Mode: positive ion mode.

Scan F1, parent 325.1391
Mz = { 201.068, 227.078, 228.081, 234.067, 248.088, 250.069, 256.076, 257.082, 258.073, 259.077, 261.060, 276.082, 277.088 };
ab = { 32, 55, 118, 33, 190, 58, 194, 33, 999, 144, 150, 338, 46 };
ion = ["", "", "", "", "C17H11FN+ (C2H7NO2 lost)", "C16H9FNO+ (C3H9NO lost)", "C15H11FNO2+ (C4H7N lost)", "", "C18H9FN+ (CH9NO2 lost)", "", "", "C18H11FNO+ (CH7NO lost)", ""]
-> [M+H]+ of C19H17FN2O2; best candidate, uncertain: CNCCCC1(c2ccc(F)cc2)OC(=O)c2cc(C#N)ccc21. Class: Benzene and substituted derivatives. Estimated probability 0.56. tR 260 s.
Possible structures for C19H17FN2O2 [M+H]+ (probability): CNCCCC1(c2ccc(F)cc2)OC(=O)c2cc(C#N)ccc21: 56% | something else: 44%

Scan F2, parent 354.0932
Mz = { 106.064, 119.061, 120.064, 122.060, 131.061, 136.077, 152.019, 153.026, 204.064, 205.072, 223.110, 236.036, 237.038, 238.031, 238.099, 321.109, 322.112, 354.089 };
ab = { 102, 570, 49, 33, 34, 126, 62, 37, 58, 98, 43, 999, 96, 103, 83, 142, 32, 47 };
ion = ["", "", "", "", "", "C8H10NO+", "", "", "", "", "", "", "", "", "C14H12N3O+", "", "", "C16H15F3N3OS+ precursor"]
-> Likely Cc1c(OCC(F)(F)F)ccnc1CSc1nc2ccccc2[nH]1 (C16H14F3N3OS, [M+H]+). Class: Benzimidazoles. Estimated probability 0.81. tR 267 s.
Possible structures for C16H14F3N3OS [M+H]+ (probability): Cc1c(OCC(F)(F)F)ccnc1CSc1nc2ccccc2[nH]1: 81% | something else: 19%

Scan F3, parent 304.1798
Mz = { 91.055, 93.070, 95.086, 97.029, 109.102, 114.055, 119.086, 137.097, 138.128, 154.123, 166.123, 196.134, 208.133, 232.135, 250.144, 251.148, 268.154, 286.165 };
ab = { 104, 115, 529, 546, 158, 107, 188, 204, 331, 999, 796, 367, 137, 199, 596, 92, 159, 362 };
ion = ["C7H7+", "C7H9+", "C7H11+", "C5H5O2+", "C8H13+", "C5H8NO2+", "C9H11+", "C9H13O+", "C9H16N+", "C9H16NO+", "C10H16NO+", "C11H18NO2+", "C12H18NO2+ (C2H8O4 lost)", "C14H18NO2+ (H8O4 lost)", "C14H20NO3+ (3 H2O lost)", "", "C14H22NO4+ (2 H2O lost)", "C14H24NO5+ (H2O lost)"]
-> Likely formula C14H25NO6 ([M+H]+, ion C14H26NO6+). Estimated probability 0.86. tR 167 s.

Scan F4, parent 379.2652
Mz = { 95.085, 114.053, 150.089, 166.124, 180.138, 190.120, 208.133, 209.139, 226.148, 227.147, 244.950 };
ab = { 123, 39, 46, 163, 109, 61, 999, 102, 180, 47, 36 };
ion = ["C7H11+", "", "", "C10H16NO+", "C11H18NO+", "", "C12H18NO2+", "", "", "", ""]
-> Ion formula probably C21H35N2O4+. Estimated probability 0.83. tR 264 s.

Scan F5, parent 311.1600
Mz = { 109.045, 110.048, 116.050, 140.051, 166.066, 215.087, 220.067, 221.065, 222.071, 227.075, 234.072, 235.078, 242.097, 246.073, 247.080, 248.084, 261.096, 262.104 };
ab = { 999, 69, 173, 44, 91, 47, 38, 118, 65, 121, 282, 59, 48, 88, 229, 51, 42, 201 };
ion = ["C7H6F+", "", "", "", "", "", "", "", "C15H9FN+ (C4H11NO lost)", "", "C16H9FN+ (C3H11NO lost)", "", "C15H13FNO+ (C4H7N lost)", "", "", "", "", "C18H13FN+ (CH7NO lost)"]
-> [M+H]+ of C19H19FN2O; a weak lead is N-desmethyl-citalopram, CNCCCC1(c2ccc(F)cc2)OCc2cc(C#N)ccc21 or something close to it. Estimated probability 0.68. tR 268 s.
Possible structures for C19H19FN2O [M+H]+ (probability): N-desmethyl-citalopram, CNCCCC1(c2ccc(F)cc2)OCc2cc(C#N)ccc21: 26% | something else: 74%

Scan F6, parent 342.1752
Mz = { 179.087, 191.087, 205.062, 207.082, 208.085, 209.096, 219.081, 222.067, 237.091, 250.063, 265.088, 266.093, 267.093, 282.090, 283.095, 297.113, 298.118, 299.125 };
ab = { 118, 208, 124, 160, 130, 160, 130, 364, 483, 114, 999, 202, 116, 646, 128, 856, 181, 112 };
ion = ["C14H11+", "C15H11+", "", "C15H11O+", "", "C15H13O+", "", "", "C16H13O2+", "", "C17H13O3+ (C3H11NO lost)", "", "", "", "", "C18H17O4+ (C2H7N lost)", "", "C18H19O4+ (C2H5N lost)"]
-> Ion formula C20H24NO4+; adduct and structure open. Class: Aporphines. Estimated probability 1.00. tR 201 s.
Possible structures for C20H23NO4 [M+H]+ (probability): Magnoflorine, COc1cc2c3c(c1[O-])-c1c(ccc(OC)c1O)CC3[N+](C)(C)CC2: 30% | something else: 70%

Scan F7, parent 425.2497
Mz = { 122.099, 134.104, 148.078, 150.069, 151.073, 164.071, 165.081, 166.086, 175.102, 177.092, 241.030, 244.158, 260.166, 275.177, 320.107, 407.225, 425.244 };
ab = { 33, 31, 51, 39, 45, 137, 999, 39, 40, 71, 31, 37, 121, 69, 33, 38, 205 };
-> Ion formula probably C25H33N2O4+. Much of the strong signal is not assigned to this ion. tR 263 s.

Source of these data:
Organism or sample type: Homo sapiens
Acquired on: maXis
Sample metadata: material: feces; clinical group: Crohn's disease
Title: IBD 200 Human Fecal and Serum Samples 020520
